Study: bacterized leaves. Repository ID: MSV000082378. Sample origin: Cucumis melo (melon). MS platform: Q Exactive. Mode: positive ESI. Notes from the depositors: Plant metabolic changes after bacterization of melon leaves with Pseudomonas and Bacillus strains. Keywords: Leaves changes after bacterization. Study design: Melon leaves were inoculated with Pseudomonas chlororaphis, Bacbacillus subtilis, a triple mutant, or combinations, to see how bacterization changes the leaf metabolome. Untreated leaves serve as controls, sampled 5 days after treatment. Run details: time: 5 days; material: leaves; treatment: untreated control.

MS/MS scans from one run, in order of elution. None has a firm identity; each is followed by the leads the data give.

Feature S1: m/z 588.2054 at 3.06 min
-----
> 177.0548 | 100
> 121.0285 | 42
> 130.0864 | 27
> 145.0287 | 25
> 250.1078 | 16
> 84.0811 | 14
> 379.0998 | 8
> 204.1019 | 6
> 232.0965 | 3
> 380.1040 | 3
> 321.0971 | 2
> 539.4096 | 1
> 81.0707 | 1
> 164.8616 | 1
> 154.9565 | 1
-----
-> Low-mass fragments fit 130.0864 C6H12NO2+, 84.0811 C5H10N+. Candidate ion formulas, none certain: C22H39NO15P+ (93% of fragment height); C27H35NNaO12+ (90% of fragment height); C24H34N3O14+ (93% of fragment height). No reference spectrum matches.

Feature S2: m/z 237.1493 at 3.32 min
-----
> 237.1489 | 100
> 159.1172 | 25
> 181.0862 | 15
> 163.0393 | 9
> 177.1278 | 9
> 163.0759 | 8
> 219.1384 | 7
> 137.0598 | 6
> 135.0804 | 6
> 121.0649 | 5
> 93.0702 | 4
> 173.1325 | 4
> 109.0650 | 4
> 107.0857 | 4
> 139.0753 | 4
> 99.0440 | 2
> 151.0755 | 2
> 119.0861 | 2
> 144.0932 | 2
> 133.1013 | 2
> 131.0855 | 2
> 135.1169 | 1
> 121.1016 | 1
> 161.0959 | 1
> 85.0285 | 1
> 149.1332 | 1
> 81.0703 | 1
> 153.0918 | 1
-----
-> Ion C14H21O3+, likely [M+H]+ of C14H20O3; structure open.
Annotated peaks: 81.0703 C6H9+ | 85.0285 C4H5O2+ | 93.0702 C7H9+ | 99.0440 C5H7O2+ | 107.0857 C8H11+ | 109.0650 C7H9O+ | 119.0861 C9H11+ | 121.0649 C8H9O+ | 121.1016 C9H13+ | 131.0855 C10H11+ | 133.1013 C10H13+ | 135.0804 C9H11O+ | 135.1169 C10H15+ | 137.0598 C8H9O2+ | 139.0753 C8H11O2+ (C6H10O lost) | 149.1332 C11H17+ (C3H4O3 lost) | 151.0755 C9H11O2+ (C5H10O lost) | 153.0918 C9H13O2+ (C5H8O lost) | 159.1172 C12H15+ (C2H6O3 lost) | 161.0959 C11H13O+ (C3H8O2 lost) | 163.0759 C10H11O2+ (C4H10O lost) | 173.1325 C13H17+ (CH2O2 + H2O lost) | 177.1278 C12H17O+ (C2H4O2 lost) | 181.0862 C10H13O3+ (C4H8 lost) | 219.1384 C14H19O2+ (H2O lost) | 237.1489 C14H21O3+ precursor

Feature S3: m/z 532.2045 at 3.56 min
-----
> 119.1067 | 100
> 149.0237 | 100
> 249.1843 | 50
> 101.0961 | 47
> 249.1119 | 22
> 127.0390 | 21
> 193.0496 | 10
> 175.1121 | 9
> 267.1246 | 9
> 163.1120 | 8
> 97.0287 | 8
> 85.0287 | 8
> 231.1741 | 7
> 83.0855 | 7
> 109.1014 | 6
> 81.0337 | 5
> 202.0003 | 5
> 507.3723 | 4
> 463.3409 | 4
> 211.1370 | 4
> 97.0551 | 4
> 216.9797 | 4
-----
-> Ion C23H34NO13+, likely [M+NH4]+ of C23H30O13; structure open.
Annotated peaks: 81.0337 C5H5O+ | 83.0855 C6H11+ | 85.0287 C4H5O2+ | 97.0287 C5H5O2+ | 101.0961 C6H13O+ | 109.1014 C8H13+ | 119.1067 C6H15O2+ | 127.0390 C6H7O3+ | 149.0237 C8H5O3+ | 163.1120 C11H15O+ | 175.1121 C12H15O+ | 193.0496 C10H9O4+ | 231.1741 C16H23O+ | 249.1119 C14H17O4+ | 249.1843 C16H25O2+

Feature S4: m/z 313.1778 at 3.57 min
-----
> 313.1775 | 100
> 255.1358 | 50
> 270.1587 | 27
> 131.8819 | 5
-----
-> Ion formula probably C18H26NaO3+. This ion alone may not settle the call.
Annotated peaks: 255.1358 C15H20NaO2+ (C3H6O lost) | 270.1587 C16H23NaO2+• | 313.1775 C18H26NaO3+ precursor

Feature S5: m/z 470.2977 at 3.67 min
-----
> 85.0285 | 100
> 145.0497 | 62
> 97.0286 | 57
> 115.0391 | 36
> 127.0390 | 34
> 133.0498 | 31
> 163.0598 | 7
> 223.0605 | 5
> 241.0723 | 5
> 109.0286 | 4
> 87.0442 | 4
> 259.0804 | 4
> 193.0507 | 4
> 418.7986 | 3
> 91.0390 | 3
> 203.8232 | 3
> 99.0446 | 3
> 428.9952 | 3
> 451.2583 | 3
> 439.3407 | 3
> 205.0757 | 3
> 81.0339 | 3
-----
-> Ion C21H44NO10+, likely [M+NH4]+ of C21H40O10; structure open. Class: Fatty Acyls.
Annotated peaks: 85.0285 C4H5O2+ | 97.0286 C5H5O2+ | 109.0286 C6H5O2+ | 115.0391 C5H7O3+ | 127.0390 C6H7O3+ | 133.0498 C5H9O4+ | 145.0497 C6H9O4+ | 163.0598 C6H11O5+ | 223.0605 C11H11O5+

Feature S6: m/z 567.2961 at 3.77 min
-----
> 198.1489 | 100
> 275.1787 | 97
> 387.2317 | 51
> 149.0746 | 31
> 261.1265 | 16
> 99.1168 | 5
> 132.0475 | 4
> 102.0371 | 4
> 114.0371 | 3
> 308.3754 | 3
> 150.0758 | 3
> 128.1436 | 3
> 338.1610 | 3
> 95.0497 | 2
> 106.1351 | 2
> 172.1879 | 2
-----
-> Precursor loses C6H12O6 to 387.2317. Low-mass fragments fit 99.1168 C7H15+. Formula: undetermined. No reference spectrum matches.

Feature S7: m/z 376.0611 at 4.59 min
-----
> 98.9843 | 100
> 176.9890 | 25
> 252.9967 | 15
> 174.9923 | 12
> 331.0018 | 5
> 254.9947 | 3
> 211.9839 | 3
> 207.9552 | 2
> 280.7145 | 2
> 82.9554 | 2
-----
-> Ion formula probably C10H26Cl3NO5P+. This ion alone may not settle the call.
Annotated peaks: 331.0018 C8H19Cl3O5P+ (C2H7N lost)

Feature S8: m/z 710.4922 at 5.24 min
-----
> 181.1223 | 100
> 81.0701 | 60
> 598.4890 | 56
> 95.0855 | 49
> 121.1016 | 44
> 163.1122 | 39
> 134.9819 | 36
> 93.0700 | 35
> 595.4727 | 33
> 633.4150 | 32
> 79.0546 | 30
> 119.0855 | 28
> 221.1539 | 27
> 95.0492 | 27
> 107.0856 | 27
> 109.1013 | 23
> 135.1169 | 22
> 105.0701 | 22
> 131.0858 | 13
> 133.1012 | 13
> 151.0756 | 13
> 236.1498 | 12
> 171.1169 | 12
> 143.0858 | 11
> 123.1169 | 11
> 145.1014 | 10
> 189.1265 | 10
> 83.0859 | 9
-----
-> Low-mass fragments fit 171.1169 C13H15+, 163.1122 C11H15O+, 145.1014 C11H13+, 143.0858 C11H11+, 135.1169 C10H15+, 133.1012 C10H13+, 131.0858 C10H11+, 123.1169 C9H15+, 121.1016 C9H13+, 119.0855 C9H11+, 109.1013 C8H13+, 107.0856 C8H11+, 105.0701 C8H9+, 95.0855 C7H11+, 95.0492 C6H7O+, 93.0700 C7H9+, 83.0859 C6H11+, 81.0701 C6H9+, 79.0546 C6H7+. Formula: undetermined. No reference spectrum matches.

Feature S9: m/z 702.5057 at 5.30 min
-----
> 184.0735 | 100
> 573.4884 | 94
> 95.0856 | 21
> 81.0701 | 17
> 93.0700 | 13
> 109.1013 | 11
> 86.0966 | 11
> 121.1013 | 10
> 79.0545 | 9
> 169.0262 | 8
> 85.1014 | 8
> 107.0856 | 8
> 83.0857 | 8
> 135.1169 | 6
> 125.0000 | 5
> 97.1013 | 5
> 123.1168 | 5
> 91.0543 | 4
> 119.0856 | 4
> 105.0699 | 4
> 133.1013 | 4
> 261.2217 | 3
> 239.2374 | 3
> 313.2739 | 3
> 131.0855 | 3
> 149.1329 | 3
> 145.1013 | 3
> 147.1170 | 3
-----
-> Ion formula probably C38H73NO8P+. Class: Glycerophospholipids. A better scan would help confirm this.
Annotated peaks: 79.0545 C6H7+ | 81.0701 C6H9+ | 83.0857 C6H11+ | 85.1014 C6H13+ | 91.0543 C7H7+ | 93.0700 C7H9+ | 95.0856 C7H11+ | 97.1013 C7H13+ | 105.0699 C8H9+ | 107.0856 C8H11+ | 109.1013 C8H13+ | 119.0856 C9H11+ | 121.1013 C9H13+ | 123.1168 C9H15+ | 125.0000 C2H6O4P+ | 135.1169 C10H15+ | 169.0262 C4H10O5P+ | 184.0735 C5H15NO4P+ | 573.4884 C37H65O4+

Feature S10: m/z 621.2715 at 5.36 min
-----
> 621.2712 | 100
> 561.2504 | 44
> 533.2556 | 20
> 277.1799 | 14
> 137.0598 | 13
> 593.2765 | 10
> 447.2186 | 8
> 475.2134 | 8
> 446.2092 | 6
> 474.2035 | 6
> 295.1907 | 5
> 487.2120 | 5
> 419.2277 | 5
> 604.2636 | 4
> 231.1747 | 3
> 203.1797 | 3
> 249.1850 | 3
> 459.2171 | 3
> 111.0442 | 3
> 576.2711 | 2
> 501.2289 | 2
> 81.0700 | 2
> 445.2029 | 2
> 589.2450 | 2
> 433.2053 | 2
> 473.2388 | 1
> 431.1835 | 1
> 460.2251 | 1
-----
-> Ion formula probably C36H37N4O6+.
Annotated peaks: 81.0700 C6H9+ | 111.0442 C6H7O2+ | 137.0598 C8H9O2+ | 203.1797 C15H23+ | 231.1747 C16H23O+ | 249.1850 C16H25O2+ | 277.1799 C17H25O3+ | 474.2035 C27H28N3O5+ | 475.2134 C30H27N4O2+ | 533.2556 C33H33N4O3+ (C3H4O3 lost) | 561.2504 C34H33N4O4+ (C2H4O2 lost) | 589.2450 C35H33N4O5+ (CH4O lost) | 593.2765 C35H37N4O5+ (CO lost) | 621.2712 C36H37N4O6+ precursor

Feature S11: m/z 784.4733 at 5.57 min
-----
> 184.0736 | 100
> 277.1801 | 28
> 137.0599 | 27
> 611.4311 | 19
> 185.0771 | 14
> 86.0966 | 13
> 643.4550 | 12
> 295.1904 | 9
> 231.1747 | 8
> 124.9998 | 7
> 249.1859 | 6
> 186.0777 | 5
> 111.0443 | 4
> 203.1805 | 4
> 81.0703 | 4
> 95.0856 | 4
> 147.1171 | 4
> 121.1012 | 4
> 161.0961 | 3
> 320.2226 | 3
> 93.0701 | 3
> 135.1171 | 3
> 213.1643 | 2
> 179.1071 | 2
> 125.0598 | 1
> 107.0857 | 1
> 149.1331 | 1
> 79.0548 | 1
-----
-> Precursor loses C2H8NO4P to 643.4550. Low-mass fragments fit 86.0966 C5H12N+. Formula: undetermined. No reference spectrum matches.

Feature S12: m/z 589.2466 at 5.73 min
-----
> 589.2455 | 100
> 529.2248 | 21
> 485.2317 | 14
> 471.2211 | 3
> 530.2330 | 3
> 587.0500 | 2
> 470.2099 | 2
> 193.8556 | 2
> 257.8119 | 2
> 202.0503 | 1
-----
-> Ion formula probably C35H33N4O5+.
Annotated peaks: 202.0503 C11H8NO3+ | 471.2211 C33H29NO2+• | 529.2248 C33H29N4O3+ (C2H4O2 lost) | 589.2455 C35H33N4O5+ precursor
Ranked candidates for C35H32N4O5 [M+H]+: C=CC1=C(C)c2cc3[nH]c(c(C=CC(=O)O)c3C)c3c4nc(cc5[nH]c(cc1n2)c(C)c5CC)C(C)=C4C(=O)C3C(=O)OC: 0.27 | not listed: 0.73

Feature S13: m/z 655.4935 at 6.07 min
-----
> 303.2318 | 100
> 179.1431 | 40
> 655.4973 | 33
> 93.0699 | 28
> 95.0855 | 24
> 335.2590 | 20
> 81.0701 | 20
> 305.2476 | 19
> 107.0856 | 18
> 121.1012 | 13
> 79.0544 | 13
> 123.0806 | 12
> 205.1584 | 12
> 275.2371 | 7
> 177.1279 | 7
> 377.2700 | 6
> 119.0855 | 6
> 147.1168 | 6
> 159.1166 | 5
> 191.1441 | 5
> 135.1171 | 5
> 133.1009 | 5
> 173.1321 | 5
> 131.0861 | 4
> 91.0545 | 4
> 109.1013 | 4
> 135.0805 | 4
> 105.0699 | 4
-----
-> Candidate ion formulas, none certain: C41H67O6+ (100% of fragment height). Assuming C41H67O6+: fragments: 377.2700 C23H37O4+, 335.2590 C21H35O3+, 305.2476 C20H33O2+, 303.2318 C20H31O2+, 275.2371 C19H31O+, 205.1584 C14H21O+, 191.1441 C13H19O+, 179.1431 C12H19O+, 177.1279 C12H17O+, 173.1321 C13H17+, 159.1166 C12H15+, 147.1168 C11H15+, 135.1171 C10H15+, 135.0805 C9H11O+, 133.1009 C10H13+, 131.0861 C10H11+, 123.0806 C8H11O+, 121.1012 C9H13+, 119.0855 C9H11+, 109.1013 C8H13+, 107.0856 C8H11+, 95.0855 C7H11+, 93.0699 C7H9+, 91.0545 C7H7+, 81.0701 C6H9+, 79.0544 C6H7+. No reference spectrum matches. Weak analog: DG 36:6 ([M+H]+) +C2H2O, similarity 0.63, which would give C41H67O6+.

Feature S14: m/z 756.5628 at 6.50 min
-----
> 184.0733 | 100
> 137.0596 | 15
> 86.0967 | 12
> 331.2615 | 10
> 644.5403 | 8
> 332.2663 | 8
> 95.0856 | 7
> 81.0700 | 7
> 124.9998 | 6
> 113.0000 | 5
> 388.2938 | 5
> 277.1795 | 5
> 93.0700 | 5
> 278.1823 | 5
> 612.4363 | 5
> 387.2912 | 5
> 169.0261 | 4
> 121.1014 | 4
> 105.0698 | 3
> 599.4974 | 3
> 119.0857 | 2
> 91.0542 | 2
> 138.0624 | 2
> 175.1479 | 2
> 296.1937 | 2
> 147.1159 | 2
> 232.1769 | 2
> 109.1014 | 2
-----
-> Low-mass fragments fit 95.0856 C7H11+, 86.0967 C5H12N+, 81.0700 C6H9+. Formula: undetermined. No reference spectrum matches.

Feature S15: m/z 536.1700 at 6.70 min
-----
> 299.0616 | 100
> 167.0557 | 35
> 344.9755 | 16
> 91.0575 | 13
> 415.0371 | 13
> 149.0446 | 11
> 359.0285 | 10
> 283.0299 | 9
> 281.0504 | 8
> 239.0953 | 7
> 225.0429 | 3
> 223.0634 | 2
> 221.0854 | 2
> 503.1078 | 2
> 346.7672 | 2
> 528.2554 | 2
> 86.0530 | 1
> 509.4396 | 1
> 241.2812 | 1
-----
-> Likely siloxane background ion.

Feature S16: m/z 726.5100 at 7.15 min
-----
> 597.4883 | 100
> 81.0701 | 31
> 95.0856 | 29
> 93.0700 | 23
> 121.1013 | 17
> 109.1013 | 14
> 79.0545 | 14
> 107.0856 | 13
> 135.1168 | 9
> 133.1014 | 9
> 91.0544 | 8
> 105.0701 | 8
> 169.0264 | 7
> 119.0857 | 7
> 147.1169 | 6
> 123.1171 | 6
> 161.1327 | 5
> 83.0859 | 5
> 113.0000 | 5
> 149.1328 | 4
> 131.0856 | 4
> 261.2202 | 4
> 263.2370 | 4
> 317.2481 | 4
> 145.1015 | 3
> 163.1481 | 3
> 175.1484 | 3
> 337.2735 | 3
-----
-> [M+NH4]+ of C40H69O8P; a weak lead is CCC=CCC=CCC=CCCCCCCCC(=O)OC(COC(=O)CCCCCCCC=CCC=CCCCCC)COP(=O)(O)OC or something close to it. Class: Glycerophospholipids.
Annotated peaks: 79.0545 C6H7+ | 81.0701 C6H9+ | 83.0859 C6H11+ | 91.0544 C7H7+ | 93.0700 C7H9+ | 95.0856 C7H11+ | 105.0701 C8H9+ | 107.0856 C8H11+ | 109.1013 C8H13+ | 113.0000 CH6O4P+ | 119.0857 C9H11+ | 121.1013 C9H13+ | 123.1171 C9H15+ | 131.0856 C10H11+ | 133.1014 C10H13+ | 135.1168 C10H15+ | 147.1169 C11H15+ | 149.1328 C11H17+ | 161.1327 C12H17+ | 169.0264 C4H10O5P+ | 261.2202 C18H29O+
Ranked candidates for C40H69O8P [M+NH4]+: CCC=CCC=CCC=CCCCCCCCC(=O)OC(COC(=O)CCCCCCCC=CCC=CCCCCC)COP(=O)(O)OC: 0.66 | CCC=CCC=CCC=CCCCCCCCCCC(=O)OC(COC(=O)CCCCCCCC=CCC=CCCC)COP(=O)(O)OC: 0.04 | not listed: 0.30

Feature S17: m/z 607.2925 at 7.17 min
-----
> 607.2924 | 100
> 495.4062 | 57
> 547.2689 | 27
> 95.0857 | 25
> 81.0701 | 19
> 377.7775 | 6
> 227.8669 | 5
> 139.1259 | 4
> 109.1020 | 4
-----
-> Low-mass fragments fit 109.1020 C8H13+, 95.0857 C7H11+, 81.0701 C6H9+. Formula: undetermined. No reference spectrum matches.

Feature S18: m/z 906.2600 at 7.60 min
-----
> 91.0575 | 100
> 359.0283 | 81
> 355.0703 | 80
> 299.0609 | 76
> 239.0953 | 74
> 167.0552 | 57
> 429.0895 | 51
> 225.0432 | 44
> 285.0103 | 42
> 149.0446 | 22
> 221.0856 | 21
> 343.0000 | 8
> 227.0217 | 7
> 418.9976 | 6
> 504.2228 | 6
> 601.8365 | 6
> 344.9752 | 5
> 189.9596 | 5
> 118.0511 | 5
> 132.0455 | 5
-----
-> Likely siloxane background ion.

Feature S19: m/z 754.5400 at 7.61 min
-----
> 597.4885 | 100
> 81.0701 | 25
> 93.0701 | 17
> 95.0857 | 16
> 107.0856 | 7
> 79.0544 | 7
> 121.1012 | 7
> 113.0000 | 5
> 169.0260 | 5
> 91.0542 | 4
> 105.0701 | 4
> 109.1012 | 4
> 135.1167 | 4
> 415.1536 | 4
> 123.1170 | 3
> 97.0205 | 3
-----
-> Probably PA 39:5, C42H73O8P, as [M+NH4]+.
Annotated peaks: 79.0544 C6H7+ | 81.0701 C6H9+ | 91.0542 C7H7+ | 93.0701 C7H9+ | 95.0857 C7H11+ | 105.0701 C8H9+ | 107.0856 C8H11+ | 109.1012 C8H13+ | 113.0000 CH6O4P+ | 121.1012 C9H13+ | 135.1167 C10H15+ | 169.0260 C4H10O5P+
